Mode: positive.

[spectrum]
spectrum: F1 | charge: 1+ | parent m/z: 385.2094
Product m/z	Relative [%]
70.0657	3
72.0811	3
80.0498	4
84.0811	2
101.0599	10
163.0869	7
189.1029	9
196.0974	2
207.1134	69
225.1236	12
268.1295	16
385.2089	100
Ranked ion formulas (unconfirmed): C17H29N4O6+ (97% of fragment height). The first would be C17H28N4O6 as [M+H]+. Assuming C17H29N4O6+: fragments: 268.1295 C12H18N3O4+, 207.1134 C11H15N2O2+. Retention 23 s.

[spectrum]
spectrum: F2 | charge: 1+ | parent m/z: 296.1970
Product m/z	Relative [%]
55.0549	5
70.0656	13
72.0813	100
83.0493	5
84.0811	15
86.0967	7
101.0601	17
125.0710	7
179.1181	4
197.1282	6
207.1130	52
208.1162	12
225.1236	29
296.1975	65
Main product ions: 225.1236 C11H17N2O3+, 207.1130 C11H15N2O2+, 101.0601 C5H9O2+, 84.0811 C5H10N+, 72.0813 C4H10N+, 70.0656 C4H8N+. Ion formula probably C15H26N3O3+. Retention 27 s.

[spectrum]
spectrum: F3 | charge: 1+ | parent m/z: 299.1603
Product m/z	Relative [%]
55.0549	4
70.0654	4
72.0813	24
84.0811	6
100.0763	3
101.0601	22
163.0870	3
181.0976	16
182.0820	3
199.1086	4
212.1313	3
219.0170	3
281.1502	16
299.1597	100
Mass differences fit H2O to 281.1502. The ion is C14H23N2O5+. This scan alone may not settle the call. Retention 27 s.

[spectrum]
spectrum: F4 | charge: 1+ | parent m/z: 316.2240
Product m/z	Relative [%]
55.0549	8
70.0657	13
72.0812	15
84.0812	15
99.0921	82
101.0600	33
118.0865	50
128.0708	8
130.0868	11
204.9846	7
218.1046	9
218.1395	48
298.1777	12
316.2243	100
Ion formula probably C15H30N3O4+. This scan alone may not settle the call. Retention 27 s.

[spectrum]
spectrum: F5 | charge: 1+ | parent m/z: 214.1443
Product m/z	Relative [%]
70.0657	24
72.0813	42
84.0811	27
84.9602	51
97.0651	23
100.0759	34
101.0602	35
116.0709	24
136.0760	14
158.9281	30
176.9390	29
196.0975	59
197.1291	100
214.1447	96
Fragment formulas: 101.0602 C5H9O2+, 72.0813 C4H10N+. Likely formula C11H19NO3 ([M+H]+, ion C11H20NO3+). Retention 30 s.

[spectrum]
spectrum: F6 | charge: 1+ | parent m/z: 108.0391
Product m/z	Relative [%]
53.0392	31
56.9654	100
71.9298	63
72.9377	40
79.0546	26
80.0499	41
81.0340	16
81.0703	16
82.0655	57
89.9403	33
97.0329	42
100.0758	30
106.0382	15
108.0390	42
No confident match or formula. Retention 33 s.

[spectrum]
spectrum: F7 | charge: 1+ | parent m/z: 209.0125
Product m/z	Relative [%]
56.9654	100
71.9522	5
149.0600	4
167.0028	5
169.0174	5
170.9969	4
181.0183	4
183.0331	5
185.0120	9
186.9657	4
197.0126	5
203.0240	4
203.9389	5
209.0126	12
Likely calcium adduct ion: CaC8H9O4+. Retention 91 s.

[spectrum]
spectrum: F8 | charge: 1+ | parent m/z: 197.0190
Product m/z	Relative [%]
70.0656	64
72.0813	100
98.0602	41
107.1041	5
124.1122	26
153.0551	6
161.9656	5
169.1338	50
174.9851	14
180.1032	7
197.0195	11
No annotation. Retention 97 s.

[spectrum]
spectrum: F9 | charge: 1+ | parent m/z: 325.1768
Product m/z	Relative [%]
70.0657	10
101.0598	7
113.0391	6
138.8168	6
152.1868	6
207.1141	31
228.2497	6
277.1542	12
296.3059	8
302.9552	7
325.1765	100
Fragments: 207.1141 C11H15N2O2+, 113.0391 C9H5+, 101.0598 C5H9O2+, 70.0657 C4H8N+. Ion formula probably C16H25N2O5+. Retention 120 s.
Possible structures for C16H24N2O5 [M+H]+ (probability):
- COc1ccnc(N(CCCCC(=O)O)C(=O)OC(C)(C)C)c1 0.12
- none of these 0.88

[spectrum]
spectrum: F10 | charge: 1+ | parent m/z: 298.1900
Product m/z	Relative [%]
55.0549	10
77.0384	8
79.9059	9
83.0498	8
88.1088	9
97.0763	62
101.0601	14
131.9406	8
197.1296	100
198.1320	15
By mass alone: 97.0763 C5H9N2+, 77.0384 C6H5+, 55.0549 C4H7+. Retention 123 s.

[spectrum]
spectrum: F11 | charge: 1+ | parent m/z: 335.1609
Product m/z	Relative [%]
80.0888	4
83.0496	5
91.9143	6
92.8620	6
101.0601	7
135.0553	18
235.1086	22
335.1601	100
Main product ions: 235.1086 C12H15N2O3+, 135.0553 C7H7N2O+, 101.0601 C5H9O2+, 83.0496 C5H7O+. Ion formula probably C17H23N2O5+. Retention 135 s.

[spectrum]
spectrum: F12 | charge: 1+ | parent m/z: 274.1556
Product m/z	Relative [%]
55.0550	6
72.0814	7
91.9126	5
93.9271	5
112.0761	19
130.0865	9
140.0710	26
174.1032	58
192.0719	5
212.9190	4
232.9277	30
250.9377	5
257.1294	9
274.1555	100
Mass differences fit NH3 to 257.1294. Assigned ions: 174.1032 C10H12N3+, 140.0710 C7H10NO2+, 112.0761 C6H10NO+. Likely formula C15H19N3O2 ([M+H]+, ion C15H20N3O2+). Retention 150 s.

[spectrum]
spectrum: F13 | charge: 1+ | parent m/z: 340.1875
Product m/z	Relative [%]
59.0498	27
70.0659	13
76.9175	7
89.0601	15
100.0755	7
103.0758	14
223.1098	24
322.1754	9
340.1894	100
Assigned ions: 103.0758 C5H11O2+, 89.0601 C4H9O2+, 70.0659 C4H8N+, 59.0498 C3H7O+. Likely formula C16H25N3O5 ([M+H]+, ion C16H26N3O5+). Retention 160 s.

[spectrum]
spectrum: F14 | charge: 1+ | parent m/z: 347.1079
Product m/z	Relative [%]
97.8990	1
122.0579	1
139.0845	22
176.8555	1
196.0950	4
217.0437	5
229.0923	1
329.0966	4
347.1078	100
Mass differences fit H2O to 329.0966. Ranked ion formulas (unconfirmed): C11H20N2NaO9+ (80% of fragment height); C12H24N2NaO4S2+ (74% of fragment height). Retention 178 s.

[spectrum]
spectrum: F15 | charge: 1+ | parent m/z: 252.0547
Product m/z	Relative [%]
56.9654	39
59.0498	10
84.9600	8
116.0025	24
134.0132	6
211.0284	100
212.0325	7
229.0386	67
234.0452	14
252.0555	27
Mass differences fit H2O to 234.0452. By mass alone: 59.0498 C3H7O+. Retention 178 s.

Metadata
Source: Homo sapiens
Mass spectrometer: Q Exactive
Study design: Untargeted LC-MS/MS of saliva from adults with a range of depressive symptoms, lean to obese, to link the oral microbiome and metabolome with obesity, depressive symptoms and inflammation. Saliva was collected at five times across one day. Water blanks and standard mixes were run alongside.
Extract: 80% methanol
Material: saliva
Time: 10:00 h
Study: SEED - Saliva Dataset
